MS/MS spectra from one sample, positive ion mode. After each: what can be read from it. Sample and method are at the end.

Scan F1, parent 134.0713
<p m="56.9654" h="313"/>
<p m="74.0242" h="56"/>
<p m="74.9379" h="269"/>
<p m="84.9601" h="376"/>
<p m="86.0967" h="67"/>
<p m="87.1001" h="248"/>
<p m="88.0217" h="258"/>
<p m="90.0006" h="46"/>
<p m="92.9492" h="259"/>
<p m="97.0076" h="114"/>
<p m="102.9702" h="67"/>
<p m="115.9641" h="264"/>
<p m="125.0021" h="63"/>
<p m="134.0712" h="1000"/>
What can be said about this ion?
Unknown. Retention 1.8 min.

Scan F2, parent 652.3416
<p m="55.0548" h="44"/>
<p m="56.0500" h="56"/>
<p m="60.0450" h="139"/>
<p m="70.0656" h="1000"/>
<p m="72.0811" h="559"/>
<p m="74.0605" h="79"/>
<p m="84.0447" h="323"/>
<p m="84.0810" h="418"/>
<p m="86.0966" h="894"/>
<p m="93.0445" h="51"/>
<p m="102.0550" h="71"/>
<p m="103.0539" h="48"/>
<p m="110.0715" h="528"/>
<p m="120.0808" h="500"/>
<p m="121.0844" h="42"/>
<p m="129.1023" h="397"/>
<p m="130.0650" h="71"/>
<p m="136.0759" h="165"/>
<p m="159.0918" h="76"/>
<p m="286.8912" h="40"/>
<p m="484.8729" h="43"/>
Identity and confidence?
By mass alone: 159.0918 C10H11N2+, 136.0759 C8H10NO+, 130.0650 C9H8N+, 129.1023 C6H13N2O+, 120.0808 C8H10N+, 110.0715 C5H8N3+, 102.0550 C4H8NO2+, 93.0445 C5H5N2+, 86.0966 C5H12N+, 84.0810 C5H10N+, 84.0447 C4H6NO+, 74.0605 C3H8NO+, 72.0811 C4H10N+, 70.0656 C4H8N+, 56.0500 C3H6N+. Retention 4.6 min.

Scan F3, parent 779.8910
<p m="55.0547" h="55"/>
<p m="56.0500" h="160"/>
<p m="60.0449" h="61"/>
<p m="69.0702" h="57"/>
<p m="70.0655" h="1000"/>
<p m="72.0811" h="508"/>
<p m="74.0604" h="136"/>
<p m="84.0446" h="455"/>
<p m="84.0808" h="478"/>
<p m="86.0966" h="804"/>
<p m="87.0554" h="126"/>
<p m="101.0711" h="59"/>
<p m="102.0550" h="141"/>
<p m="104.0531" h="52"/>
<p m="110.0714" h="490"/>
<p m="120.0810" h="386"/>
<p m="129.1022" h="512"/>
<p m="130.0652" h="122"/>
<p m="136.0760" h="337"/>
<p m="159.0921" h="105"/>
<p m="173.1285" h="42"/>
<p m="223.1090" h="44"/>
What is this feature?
By mass alone: 159.0921 C10H11N2+, 136.0760 C8H10NO+, 130.0652 C9H8N+, 129.1022 C6H13N2O+, 120.0810 C8H10N+, 110.0714 C5H8N3+, 102.0550 C4H8NO2+, 101.0711 C4H9N2O+, 87.0554 C3H7N2O+, 86.0966 C5H12N+, 84.0808 C5H10N+, 84.0446 C4H6NO+, 74.0604 C3H8NO+, 72.0811 C4H10N+, 70.0655 C4H8N+, 69.0702 C5H9+, 60.0449 C2H6NO+, 56.0500 C3H6N+, 55.0547 C4H7+. Retention 4.5 min.

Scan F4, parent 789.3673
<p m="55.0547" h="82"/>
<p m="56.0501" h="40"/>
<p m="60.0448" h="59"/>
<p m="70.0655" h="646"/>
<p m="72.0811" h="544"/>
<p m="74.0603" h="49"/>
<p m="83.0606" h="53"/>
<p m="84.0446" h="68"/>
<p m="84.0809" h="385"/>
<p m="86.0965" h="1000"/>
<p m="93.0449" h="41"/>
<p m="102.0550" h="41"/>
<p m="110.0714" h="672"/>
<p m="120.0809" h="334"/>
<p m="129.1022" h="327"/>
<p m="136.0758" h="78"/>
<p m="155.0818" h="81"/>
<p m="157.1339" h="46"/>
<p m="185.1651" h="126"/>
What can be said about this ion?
By mass alone: 155.0818 C7H11N2O2+, 136.0758 C8H10NO+, 129.1022 C6H13N2O+, 120.0809 C8H10N+, 110.0714 C5H8N3+, 86.0965 C5H12N+, 84.0809 C5H10N+, 84.0446 C4H6NO+, 83.0606 C4H7N2+, 72.0811 C4H10N+, 70.0655 C4H8N+, 60.0448 C2H6NO+, 55.0547 C4H7+. Retention 4.4 min.

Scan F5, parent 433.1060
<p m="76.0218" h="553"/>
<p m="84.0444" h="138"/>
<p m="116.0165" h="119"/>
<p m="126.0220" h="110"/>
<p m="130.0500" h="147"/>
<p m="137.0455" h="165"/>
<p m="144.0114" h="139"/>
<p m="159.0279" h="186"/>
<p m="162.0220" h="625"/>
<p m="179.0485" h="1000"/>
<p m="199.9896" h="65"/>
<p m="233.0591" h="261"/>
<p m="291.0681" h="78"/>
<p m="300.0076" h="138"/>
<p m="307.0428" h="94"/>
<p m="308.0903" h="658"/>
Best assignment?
By mass alone: 137.0455 C5H5N4O+, 130.0500 C5H8NO3+, 84.0444 C4H6NO+. Retention 0.3 min.

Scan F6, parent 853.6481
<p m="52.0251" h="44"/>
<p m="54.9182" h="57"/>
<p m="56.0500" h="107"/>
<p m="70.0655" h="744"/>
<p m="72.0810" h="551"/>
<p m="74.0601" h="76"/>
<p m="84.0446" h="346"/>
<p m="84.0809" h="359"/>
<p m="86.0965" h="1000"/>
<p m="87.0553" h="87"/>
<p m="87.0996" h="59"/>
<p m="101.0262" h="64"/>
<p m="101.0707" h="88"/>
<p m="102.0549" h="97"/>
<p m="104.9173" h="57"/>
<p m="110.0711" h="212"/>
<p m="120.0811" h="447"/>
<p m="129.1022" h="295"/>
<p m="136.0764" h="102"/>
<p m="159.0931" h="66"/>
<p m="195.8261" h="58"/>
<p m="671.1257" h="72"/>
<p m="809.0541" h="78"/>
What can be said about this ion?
By mass alone: 129.1022 C6H13N2O+, 120.0811 C8H10N+, 110.0711 C5H8N3+, 102.0549 C4H8NO2+, 101.0707 C4H9N2O+, 87.0553 C3H7N2O+, 86.0965 C5H12N+, 84.0809 C5H10N+, 84.0446 C4H6NO+, 74.0601 C3H8NO+, 72.0810 C4H10N+, 70.0655 C4H8N+, 56.0500 C3H6N+. Retention 5.2 min.

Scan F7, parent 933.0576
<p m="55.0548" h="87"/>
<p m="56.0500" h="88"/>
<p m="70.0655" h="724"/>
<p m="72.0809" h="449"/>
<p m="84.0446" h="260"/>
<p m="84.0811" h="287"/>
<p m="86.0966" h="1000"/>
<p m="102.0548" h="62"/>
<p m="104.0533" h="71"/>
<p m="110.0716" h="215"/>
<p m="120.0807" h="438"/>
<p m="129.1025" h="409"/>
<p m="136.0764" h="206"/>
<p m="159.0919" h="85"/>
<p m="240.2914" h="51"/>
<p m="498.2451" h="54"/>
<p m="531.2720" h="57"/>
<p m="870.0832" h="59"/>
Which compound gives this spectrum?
By mass alone: 159.0919 C10H11N2+, 129.1025 C6H13N2O+, 120.0807 C8H10N+, 110.0716 C5H8N3+, 102.0548 C4H8NO2+, 86.0966 C5H12N+, 84.0811 C5H10N+, 84.0446 C4H6NO+, 72.0809 C4H10N+, 70.0655 C4H8N+, 56.0500 C3H6N+, 55.0548 C4H7+. Retention 5.1 min.

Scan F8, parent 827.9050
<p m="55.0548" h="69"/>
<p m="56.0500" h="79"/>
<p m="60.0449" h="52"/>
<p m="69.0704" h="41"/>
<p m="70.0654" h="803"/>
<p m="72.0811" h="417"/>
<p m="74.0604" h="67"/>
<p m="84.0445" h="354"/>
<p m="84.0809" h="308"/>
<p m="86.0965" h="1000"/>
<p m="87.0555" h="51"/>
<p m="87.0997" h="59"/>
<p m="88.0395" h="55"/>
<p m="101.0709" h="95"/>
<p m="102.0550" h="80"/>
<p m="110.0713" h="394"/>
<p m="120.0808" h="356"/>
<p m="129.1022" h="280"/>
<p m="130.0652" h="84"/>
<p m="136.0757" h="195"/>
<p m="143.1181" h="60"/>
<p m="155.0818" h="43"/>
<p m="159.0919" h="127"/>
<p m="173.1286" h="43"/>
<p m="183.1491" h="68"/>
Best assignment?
By mass alone: 159.0919 C10H11N2+, 143.1181 C7H15N2O+, 136.0757 C8H10NO+, 130.0652 C9H8N+, 129.1022 C6H13N2O+, 120.0808 C8H10N+, 110.0713 C5H8N3+, 102.0550 C4H8NO2+, 101.0709 C4H9N2O+, 88.0395 C3H6NO2+, 87.0555 C3H7N2O+, 86.0965 C5H12N+, 84.0809 C5H10N+, 84.0445 C4H6NO+, 74.0604 C3H8NO+, 72.0811 C4H10N+, 70.0654 C4H8N+, 60.0449 C2H6NO+, 56.0500 C3H6N+, 55.0548 C4H7+. Retention 4.7 min.

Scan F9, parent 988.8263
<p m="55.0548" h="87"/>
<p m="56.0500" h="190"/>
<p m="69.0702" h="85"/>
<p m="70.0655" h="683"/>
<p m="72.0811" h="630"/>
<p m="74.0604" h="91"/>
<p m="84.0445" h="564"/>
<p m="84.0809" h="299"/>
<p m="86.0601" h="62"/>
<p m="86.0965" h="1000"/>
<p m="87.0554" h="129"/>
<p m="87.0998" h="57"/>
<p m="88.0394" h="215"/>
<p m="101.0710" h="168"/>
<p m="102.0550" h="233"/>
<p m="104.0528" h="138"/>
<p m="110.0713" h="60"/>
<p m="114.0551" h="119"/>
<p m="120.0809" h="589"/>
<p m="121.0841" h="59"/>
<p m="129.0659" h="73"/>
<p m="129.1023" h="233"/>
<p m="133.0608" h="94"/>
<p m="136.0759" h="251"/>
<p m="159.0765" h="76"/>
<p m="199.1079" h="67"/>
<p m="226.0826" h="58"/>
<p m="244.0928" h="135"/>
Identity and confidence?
By mass alone: 159.0765 C6H11N2O3+, 136.0759 C8H10NO+, 129.1023 C6H13N2O+, 129.0659 C5H9N2O2+, 120.0809 C8H10N+, 114.0551 C5H8NO2+, 110.0713 C5H8N3+, 102.0550 C4H8NO2+, 101.0710 C4H9N2O+, 88.0394 C3H6NO2+, 87.0554 C3H7N2O+, 86.0965 C5H12N+, 86.0601 C4H8NO+, 84.0809 C5H10N+, 84.0445 C4H6NO+, 74.0604 C3H8NO+, 72.0811 C4H10N+, 70.0655 C4H8N+, 69.0702 C5H9+, 56.0500 C3H6N+, 55.0548 C4H7+. Retention 4.7 min.

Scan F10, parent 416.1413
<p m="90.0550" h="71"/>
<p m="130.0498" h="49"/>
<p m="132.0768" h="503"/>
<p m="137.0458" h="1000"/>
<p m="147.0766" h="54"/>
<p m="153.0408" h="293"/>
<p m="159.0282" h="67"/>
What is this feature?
By mass alone: 147.0766 C5H11N2O3+, 137.0458 C5H5N4O+, 90.0550 C3H8NO2+. Formula candidates: C15H22N5O9+, score 0.46. Retention 0.4 min.

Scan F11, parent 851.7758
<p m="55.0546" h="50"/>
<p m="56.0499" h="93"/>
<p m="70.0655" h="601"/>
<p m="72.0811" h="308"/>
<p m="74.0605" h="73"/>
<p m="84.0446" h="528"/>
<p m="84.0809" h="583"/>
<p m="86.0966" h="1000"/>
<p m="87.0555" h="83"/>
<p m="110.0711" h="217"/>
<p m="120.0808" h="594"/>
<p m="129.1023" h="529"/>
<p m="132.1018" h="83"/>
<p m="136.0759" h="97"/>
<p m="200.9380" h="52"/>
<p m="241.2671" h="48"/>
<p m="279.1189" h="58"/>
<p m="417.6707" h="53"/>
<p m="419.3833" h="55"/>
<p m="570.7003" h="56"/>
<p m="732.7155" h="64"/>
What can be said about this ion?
By mass alone: 136.0759 C8H10NO+, 132.1018 C6H14NO2+, 129.1023 C6H13N2O+, 120.0808 C8H10N+, 110.0711 C5H8N3+, 87.0555 C3H7N2O+, 86.0966 C5H12N+, 84.0809 C5H10N+, 84.0446 C4H6NO+, 74.0605 C3H8NO+, 72.0811 C4H10N+, 70.0655 C4H8N+, 56.0499 C3H6N+. Retention 4.3 min.

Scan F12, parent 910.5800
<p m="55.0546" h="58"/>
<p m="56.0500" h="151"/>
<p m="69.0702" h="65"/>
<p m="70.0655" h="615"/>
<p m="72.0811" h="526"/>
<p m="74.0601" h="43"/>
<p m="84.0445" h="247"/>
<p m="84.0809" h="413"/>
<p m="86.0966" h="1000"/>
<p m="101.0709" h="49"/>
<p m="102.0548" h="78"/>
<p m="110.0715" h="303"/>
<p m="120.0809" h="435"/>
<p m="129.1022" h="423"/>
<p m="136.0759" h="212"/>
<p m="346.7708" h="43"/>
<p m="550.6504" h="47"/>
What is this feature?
By mass alone: 136.0759 C8H10NO+, 129.1022 C6H13N2O+, 120.0809 C8H10N+, 110.0715 C5H8N3+, 102.0548 C4H8NO2+, 86.0966 C5H12N+, 84.0809 C5H10N+, 84.0445 C4H6NO+, 72.0811 C4H10N+, 70.0655 C4H8N+, 69.0702 C5H9+, 56.0500 C3H6N+, 55.0546 C4H7+. Retention 5.1 min.

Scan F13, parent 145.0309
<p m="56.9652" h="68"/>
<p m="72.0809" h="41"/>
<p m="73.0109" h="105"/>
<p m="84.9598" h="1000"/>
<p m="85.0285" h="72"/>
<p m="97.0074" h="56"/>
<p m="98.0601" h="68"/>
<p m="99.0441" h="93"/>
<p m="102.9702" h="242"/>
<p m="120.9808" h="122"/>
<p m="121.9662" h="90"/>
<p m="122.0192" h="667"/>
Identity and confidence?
By mass alone: 99.0441 C5H7O2+, 98.0601 C5H8NO+, 85.0285 C4H5O2+. Retention 0.4 min.

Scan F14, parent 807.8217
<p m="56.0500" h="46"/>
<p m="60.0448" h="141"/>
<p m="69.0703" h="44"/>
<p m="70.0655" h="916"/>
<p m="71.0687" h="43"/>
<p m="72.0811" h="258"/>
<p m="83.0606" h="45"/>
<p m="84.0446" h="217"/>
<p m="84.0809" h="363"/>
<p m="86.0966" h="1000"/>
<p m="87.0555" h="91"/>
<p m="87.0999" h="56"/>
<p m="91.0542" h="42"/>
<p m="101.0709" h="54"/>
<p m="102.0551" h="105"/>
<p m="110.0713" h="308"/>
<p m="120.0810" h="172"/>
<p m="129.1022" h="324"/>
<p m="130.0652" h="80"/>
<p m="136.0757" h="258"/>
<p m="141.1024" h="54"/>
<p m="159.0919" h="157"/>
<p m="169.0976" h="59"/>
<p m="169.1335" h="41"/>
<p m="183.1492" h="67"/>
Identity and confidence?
By mass alone: 169.0976 C8H13N2O2+, 159.0919 C10H11N2+, 141.1024 C7H13N2O+, 136.0757 C8H10NO+, 130.0652 C9H8N+, 129.1022 C6H13N2O+, 120.0810 C8H10N+, 110.0713 C5H8N3+, 102.0551 C4H8NO2+, 101.0709 C4H9N2O+, 87.0555 C3H7N2O+, 86.0966 C5H12N+, 84.0809 C5H10N+, 84.0446 C4H6NO+, 72.0811 C4H10N+, 70.0655 C4H8N+, 60.0448 C2H6NO+. Retention 4.4 min.
